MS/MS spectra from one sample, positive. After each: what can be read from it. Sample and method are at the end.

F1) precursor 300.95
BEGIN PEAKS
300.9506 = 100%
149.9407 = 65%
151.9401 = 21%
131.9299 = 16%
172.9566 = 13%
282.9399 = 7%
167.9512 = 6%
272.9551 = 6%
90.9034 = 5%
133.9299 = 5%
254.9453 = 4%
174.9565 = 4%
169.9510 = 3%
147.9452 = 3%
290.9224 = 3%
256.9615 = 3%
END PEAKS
Reads as inorganic or metal-containing ion. Confidence 0.80. Retention 36 s.

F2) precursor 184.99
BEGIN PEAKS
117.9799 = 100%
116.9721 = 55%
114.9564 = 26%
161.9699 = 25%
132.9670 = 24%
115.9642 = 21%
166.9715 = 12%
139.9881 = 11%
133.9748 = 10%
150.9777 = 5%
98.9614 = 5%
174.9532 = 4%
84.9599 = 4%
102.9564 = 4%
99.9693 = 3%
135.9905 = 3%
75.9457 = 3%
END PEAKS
Reads as inorganic or metal-containing ion. Confidence 0.80. Retention 36 s.

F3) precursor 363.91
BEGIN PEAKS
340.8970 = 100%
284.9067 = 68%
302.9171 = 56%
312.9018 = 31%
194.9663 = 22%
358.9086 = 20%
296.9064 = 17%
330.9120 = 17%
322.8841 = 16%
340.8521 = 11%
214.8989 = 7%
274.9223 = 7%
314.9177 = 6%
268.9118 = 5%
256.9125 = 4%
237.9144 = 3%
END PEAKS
Reads as inorganic or metal-containing ion. Confidence 0.80. Retention 37 s.

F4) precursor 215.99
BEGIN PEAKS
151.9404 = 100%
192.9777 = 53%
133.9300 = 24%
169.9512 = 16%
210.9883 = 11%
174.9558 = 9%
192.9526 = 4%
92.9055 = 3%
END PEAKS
Reads as inorganic or metal-containing ion. Confidence 0.65. Retention 37 s.

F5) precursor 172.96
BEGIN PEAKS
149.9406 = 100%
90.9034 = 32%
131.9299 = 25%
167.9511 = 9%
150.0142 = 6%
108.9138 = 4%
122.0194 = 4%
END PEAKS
Reads as inorganic or metal-containing ion. Confidence 0.80. Retention 38 s.

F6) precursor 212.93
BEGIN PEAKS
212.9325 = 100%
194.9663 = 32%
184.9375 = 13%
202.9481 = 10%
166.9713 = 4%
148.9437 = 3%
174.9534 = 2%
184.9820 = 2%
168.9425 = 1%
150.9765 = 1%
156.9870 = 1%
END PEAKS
Reads as inorganic or metal-containing ion. Confidence 0.80. Retention 38 s.

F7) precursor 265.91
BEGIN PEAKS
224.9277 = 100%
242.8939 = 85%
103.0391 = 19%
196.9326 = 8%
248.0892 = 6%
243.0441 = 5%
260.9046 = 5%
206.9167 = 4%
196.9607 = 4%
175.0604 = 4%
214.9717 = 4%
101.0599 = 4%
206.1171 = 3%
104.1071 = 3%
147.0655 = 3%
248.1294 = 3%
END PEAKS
Reads as inorganic or metal-containing ion. A better scan would help confirm this. Confidence 0.78. Retention 38 s.

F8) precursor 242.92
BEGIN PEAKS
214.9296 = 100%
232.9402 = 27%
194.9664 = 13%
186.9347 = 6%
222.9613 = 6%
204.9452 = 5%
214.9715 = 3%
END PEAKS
Reads as inorganic or metal-containing ion. Confidence 0.80. Retention 39 s.

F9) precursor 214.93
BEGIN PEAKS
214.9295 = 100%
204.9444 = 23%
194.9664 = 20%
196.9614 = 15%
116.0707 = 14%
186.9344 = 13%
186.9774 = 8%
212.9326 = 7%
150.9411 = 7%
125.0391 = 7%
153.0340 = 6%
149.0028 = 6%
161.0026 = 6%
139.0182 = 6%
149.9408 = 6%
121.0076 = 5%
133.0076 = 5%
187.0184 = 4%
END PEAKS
Reads as inorganic or metal-containing ion. Confidence 0.80. Retention 39 s.

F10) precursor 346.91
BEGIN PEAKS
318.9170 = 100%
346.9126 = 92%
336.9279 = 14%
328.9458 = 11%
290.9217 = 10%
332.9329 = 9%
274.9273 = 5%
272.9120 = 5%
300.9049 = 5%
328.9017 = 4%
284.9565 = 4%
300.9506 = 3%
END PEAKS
Reads as inorganic or metal-containing ion. Confidence 0.80. Retention 40 s.

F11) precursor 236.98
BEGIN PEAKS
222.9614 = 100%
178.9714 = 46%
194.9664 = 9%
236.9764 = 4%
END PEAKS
Reads as inorganic or metal-containing ion. Confidence 0.80. Retention 41 s.

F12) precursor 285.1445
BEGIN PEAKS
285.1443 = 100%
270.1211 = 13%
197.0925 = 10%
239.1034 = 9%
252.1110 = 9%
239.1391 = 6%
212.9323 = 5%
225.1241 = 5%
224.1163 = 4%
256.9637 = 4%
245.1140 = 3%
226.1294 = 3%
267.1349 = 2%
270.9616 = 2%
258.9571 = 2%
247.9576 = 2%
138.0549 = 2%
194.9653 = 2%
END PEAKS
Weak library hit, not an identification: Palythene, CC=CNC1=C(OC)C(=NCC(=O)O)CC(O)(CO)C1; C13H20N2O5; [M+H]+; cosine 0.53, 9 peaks. Retention 41 s.

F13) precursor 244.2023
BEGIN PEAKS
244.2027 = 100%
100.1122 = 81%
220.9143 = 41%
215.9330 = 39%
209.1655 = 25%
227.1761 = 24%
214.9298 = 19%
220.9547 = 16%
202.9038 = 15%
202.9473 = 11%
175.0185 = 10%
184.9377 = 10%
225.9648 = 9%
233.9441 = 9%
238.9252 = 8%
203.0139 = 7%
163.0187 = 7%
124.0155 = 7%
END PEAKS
Low-mass fragments fit 100.1122 C6H14N+. Retention 41 s.

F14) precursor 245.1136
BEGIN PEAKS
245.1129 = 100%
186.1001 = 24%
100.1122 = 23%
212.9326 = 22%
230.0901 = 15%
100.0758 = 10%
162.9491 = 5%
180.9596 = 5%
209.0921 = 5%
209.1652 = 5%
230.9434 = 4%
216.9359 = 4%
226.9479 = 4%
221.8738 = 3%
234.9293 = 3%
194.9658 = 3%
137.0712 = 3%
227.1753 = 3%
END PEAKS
Low-mass fragments fit 100.1122 C6H14N+. Retention 42 s.

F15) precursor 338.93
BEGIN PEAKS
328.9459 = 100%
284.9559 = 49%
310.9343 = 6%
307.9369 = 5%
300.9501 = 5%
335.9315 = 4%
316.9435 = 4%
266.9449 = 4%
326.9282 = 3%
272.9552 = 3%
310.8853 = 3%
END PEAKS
Reads as inorganic or metal-containing ion. Confidence 0.80. Retention 43 s.

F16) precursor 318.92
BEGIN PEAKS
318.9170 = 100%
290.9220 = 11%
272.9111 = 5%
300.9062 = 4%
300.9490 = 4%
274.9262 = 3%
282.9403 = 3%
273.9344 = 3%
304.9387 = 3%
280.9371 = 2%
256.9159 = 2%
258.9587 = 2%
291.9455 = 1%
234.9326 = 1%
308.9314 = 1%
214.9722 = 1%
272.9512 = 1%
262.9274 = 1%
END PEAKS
Reads as inorganic or metal-containing ion. Confidence 0.80. Retention 43 s.

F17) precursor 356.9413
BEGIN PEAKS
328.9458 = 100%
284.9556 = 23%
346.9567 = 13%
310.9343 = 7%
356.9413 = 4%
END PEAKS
Reads as inorganic or metal-containing ion. Confidence 0.80. Retention 45 s.

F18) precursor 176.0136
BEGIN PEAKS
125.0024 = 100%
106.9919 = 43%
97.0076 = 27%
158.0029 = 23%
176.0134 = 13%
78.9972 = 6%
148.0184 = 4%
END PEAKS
No confident match or formula. Retention 45 s.

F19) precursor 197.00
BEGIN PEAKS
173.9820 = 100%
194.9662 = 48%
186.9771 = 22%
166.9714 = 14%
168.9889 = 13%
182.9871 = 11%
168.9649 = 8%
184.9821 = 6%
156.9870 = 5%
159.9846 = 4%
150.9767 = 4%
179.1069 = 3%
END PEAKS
Reads as inorganic or metal-containing ion. Confidence 0.80. Retention 45 s.

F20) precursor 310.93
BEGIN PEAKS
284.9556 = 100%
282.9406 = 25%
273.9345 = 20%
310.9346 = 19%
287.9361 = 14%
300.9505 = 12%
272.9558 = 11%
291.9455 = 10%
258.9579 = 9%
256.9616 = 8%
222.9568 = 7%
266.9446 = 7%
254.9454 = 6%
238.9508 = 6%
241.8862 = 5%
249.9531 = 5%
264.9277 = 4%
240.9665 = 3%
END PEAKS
Reads as inorganic or metal-containing ion. Confidence 0.80. Retention 47 s.

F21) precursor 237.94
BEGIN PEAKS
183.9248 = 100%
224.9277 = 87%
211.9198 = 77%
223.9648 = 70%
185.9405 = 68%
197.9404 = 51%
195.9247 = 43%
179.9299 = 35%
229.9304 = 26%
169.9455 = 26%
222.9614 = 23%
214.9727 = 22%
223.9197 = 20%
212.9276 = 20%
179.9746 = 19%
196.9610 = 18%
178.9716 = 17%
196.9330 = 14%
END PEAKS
Reads as inorganic or metal-containing ion. Confidence 0.80. Retention 48 s.

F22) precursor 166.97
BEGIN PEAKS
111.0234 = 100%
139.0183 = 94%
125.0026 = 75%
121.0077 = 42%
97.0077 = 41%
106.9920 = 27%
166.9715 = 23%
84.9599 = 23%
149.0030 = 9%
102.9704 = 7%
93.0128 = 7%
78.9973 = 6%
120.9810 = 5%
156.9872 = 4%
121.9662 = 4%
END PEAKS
Reads as inorganic or metal-containing ion. A better scan would help confirm this. Confidence 0.78. Retention 48 s.

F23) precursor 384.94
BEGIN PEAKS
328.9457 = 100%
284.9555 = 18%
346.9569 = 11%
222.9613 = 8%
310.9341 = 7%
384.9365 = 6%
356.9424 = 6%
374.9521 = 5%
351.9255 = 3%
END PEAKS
Reads as inorganic or metal-containing ion. Confidence 0.80. Retention 49 s.

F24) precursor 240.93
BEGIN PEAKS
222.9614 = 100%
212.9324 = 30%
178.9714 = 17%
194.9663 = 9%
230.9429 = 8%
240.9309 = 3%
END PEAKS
Reads as inorganic or metal-containing ion. Confidence 0.80. Retention 50 s.

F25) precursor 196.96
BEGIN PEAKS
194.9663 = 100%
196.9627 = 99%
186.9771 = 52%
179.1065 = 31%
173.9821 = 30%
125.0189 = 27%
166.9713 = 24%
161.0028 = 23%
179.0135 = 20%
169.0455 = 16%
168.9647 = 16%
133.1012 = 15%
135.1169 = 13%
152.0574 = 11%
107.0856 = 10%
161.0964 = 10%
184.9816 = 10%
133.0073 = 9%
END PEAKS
Unknown. Retention 50 s.

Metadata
Study organism: Pseudonitzschia
Mass spectrometer: Q-Exactive
Run details: material: coastal seawater dissolved organic matter; setting: coastal seawater site; extract: unfiltered
Dataset: Pseudonitzschia Metabolomes
